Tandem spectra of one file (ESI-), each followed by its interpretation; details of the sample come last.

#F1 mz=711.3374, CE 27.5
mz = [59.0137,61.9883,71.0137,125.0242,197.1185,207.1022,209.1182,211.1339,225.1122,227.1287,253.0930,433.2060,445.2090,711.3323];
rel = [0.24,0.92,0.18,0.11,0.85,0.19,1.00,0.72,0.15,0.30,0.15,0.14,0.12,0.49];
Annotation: Low-mass fragments fit 125.0242 C6H5O3-, 71.0137 C3H3O2-, 59.0137 C2H3O2-. No confident formula. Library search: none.

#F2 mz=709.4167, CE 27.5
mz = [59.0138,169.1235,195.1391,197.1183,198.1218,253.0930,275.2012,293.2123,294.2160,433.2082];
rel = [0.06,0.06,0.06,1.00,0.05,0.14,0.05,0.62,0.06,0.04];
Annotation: Ion formula probably C38H61O12-.
Peak assignments: 433.2082 C20H33O10-; 293.2123 C18H29O3-; 275.2012 C18H27O2-; 253.0930 C9H17O8-; 197.1183 C11H17O3-; 195.1391 C12H19O2-; 169.1235 C10H17O2-; 59.0138 C2H3O2-

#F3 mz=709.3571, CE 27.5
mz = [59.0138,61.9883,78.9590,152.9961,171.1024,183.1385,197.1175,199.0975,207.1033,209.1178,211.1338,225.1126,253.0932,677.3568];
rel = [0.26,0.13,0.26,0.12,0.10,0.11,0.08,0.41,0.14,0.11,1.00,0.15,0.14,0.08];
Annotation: Low-mass fragments fit 59.0138 C2H3O2-. No confident formula. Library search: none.

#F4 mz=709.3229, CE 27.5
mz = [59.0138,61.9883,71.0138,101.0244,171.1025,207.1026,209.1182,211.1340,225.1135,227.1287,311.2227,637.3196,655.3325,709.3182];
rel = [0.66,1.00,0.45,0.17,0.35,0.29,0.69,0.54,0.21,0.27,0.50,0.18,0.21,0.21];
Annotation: Low-mass fragments fit 171.1025 C9H15O3-, 101.0244 C4H5O3-, 71.0138 C3H3O2-, 59.0138 C2H3O2-. No confident formula. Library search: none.

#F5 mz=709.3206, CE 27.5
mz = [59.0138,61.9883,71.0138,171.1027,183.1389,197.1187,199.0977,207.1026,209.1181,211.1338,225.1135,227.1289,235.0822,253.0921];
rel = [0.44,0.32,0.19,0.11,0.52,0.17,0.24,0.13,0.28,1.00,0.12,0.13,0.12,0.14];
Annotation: Low-mass fragments fit 171.1027 C9H15O3-, 71.0138 C3H3O2-, 59.0138 C2H3O2-. No confident formula. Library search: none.

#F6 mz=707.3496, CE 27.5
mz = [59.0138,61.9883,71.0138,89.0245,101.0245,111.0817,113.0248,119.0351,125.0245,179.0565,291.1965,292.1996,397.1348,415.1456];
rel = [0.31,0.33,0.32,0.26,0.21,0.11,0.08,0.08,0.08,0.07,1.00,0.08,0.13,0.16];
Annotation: Ion formula probably C33H55O16-.
Peak assignments: 415.1456 C15H27O13-; 397.1348 C15H25O12-; 291.1965 C18H27O3-; 179.0565 C6H11O6-; 125.0245 C6H5O3-; 119.0351 C4H7O4-; 113.0248 C5H5O3-; 111.0817 C7H11O-; 101.0245 C4H5O3-; 89.0245 C3H5O3-; 71.0138 C3H3O2-; 59.0138 C2H3O2-

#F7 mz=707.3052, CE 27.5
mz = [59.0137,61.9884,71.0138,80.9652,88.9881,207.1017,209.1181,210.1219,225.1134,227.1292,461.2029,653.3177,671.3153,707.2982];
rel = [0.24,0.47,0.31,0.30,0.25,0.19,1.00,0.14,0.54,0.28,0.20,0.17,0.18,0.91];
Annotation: Low-mass fragments fit 71.0138 C3H3O2-, 59.0137 C2H3O2-. No confident formula. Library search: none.

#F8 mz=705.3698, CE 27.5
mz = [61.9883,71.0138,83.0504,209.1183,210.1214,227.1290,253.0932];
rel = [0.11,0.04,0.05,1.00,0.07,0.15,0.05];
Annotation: Ion formula probably C34H57O15-.
Peak assignments: 253.0932 C9H17O8-; 227.1290 C12H19O4-; 209.1183 C12H17O3-; 83.0504 C5H7O-; 71.0138 C3H3O2-

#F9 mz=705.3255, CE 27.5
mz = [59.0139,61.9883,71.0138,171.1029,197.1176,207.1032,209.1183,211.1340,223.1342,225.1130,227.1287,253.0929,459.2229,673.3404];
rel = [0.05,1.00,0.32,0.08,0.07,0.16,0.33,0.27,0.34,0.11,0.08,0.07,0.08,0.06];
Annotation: Low-mass fragments fit 171.1029 C9H15O3-, 71.0138 C3H3O2-. No confident formula. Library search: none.

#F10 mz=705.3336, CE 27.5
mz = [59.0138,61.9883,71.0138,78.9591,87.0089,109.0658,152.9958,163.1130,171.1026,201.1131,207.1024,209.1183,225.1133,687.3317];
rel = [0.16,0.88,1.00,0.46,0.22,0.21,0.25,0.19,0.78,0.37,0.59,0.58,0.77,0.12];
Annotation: Low-mass fragments fit 171.1026 C9H15O3-, 163.1130 C11H15O-, 109.0658 C7H9O-, 87.0089 C3H3O3-, 71.0138 C3H3O2-, 59.0138 C2H3O2-. No confident formula. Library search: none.

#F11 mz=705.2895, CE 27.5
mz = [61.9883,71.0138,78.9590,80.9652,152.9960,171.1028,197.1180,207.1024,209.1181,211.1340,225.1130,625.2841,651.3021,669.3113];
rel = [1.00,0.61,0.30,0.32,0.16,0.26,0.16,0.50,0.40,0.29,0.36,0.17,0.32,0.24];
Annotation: Low-mass fragments fit 171.1028 C9H15O3-, 71.0138 C3H3O2-. No confident formula. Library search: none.

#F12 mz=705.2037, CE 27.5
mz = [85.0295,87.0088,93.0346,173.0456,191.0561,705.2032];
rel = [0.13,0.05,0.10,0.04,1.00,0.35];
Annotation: Likely formula C33H38O17 ([M-H]-, ion C33H37O17-).
Peak assignments: 705.2032 C33H37O17- precursor; 191.0561 C7H11O6-; 173.0456 C7H9O5-; 93.0346 C6H5O-; 87.0088 C3H3O3-; 85.0295 C4H5O2-

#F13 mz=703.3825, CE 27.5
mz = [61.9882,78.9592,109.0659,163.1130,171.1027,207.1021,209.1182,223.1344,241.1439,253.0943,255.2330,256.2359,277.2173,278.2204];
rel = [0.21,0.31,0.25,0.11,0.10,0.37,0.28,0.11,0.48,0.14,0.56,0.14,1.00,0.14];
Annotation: Low-mass fragments fit 171.1027 C9H15O3-, 163.1130 C11H15O-, 109.0659 C7H9O-. No confident formula. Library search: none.

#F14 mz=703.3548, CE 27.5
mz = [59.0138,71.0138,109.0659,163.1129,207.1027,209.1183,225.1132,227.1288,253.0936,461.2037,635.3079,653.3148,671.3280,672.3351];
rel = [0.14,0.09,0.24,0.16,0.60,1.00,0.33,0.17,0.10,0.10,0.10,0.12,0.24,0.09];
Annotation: Ion formula probably C34H55O15-.
Peak assignments: 671.3280 C33H51O14- (loss of CH4O); 635.3079 C33H47O12- (loss of CH8O3); 461.2037 C21H33O11-; 253.0936 C9H17O8-; 227.1288 C12H19O4-; 225.1132 C12H17O4-; 209.1183 C12H17O3-; 207.1027 C12H15O3-; 163.1129 C11H15O-; 109.0659 C7H9O-; 71.0138 C3H3O2-; 59.0138 C2H3O2-

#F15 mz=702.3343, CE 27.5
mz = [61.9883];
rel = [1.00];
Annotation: Ranked ion formulas (unconfirmed): C33H52NO15- (score 0.85, explains 100%). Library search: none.

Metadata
Source given for the study: Toxicodendron succedaneum
Acquired on: Q Exactive
Study: Reference metabolome of Toxicodendron succedaneum, several tissues, redundant spectra removed
